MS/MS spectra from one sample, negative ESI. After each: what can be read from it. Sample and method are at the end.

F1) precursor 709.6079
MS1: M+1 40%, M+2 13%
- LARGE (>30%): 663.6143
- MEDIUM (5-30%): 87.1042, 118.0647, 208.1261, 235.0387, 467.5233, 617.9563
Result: Ranked ion formulas (unconfirmed): C42H81N2O6- (78% of fragment height). Retention 9.9 min. CE 35.

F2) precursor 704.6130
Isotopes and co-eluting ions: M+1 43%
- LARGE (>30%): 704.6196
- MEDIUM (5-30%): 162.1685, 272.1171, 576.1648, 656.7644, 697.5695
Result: Ion formula probably C42H83NNaO5-. This ion alone may not settle the call. Retention 10.1 min. CE 35.

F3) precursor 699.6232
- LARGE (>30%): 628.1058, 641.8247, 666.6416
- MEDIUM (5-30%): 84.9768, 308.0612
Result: Likely inorganic or metal-containing ion. Confidence 0.65. Retention 10.4 min. CE 35.

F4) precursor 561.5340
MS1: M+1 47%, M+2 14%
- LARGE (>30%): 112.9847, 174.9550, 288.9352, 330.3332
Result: Likely inorganic or metal-containing ion. Confidence 0.65. Retention 10.5 min. CE 35.

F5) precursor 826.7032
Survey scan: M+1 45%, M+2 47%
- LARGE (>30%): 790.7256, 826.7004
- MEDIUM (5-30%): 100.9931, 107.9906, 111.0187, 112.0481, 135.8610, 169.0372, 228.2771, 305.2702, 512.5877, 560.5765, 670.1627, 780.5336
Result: Mass differences fit HCl to 790.7256. Retention 10.8 min. CE 35.

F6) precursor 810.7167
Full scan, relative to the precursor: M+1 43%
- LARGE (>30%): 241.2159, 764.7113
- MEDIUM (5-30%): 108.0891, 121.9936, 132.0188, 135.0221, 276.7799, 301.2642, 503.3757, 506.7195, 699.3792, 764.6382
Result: Ion formula probably C49H96NO7-. Retention 10.8 min. CE 35.

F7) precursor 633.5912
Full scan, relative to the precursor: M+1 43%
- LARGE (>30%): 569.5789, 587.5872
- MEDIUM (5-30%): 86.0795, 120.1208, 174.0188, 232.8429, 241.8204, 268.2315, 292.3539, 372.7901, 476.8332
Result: Likely inorganic or metal-containing ion. Confidence 0.65. Retention 11.2 min. CE 35.

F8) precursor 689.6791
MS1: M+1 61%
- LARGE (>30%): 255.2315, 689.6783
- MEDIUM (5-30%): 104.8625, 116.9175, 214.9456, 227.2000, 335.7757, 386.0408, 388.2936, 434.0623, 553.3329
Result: Ranked ion formulas (unconfirmed): C46H89O3- (33% of fragment height). Retention 11.4 min. CE 35.

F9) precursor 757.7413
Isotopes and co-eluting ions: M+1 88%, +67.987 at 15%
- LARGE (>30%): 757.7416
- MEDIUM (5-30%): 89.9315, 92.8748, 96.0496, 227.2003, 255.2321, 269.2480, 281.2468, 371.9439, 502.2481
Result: Ranked ion formulas (unconfirmed): C51H97O3- (56% of fragment height); C46H97N2O5- (56% of fragment height). If right, neutral C51H98O3, [M-H]-. Assuming C51H97O3-: main product ions: 281.2468 C18H33O2-, 269.2480 C17H33O2-, 255.2321 C16H31O2-, 227.2003 C14H27O2-. Retention 12.1 min. CE 35.

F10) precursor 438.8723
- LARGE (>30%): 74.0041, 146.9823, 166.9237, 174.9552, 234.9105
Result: Likely inorganic or metal-containing ion. Confidence 0.65. The spectrum may be mixed. Retention 12.6 min. CE 35.

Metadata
Organism or sample type: Homo sapiens
MS platform: Obitrap ID-X Tribrid
Sample metadata: clinical group: deceased body donor; time: 219 days post-mortem; method: HILIC, negative ESI, metabolomics; material: tibial bone; decomposition stage: Skeletonised
Title: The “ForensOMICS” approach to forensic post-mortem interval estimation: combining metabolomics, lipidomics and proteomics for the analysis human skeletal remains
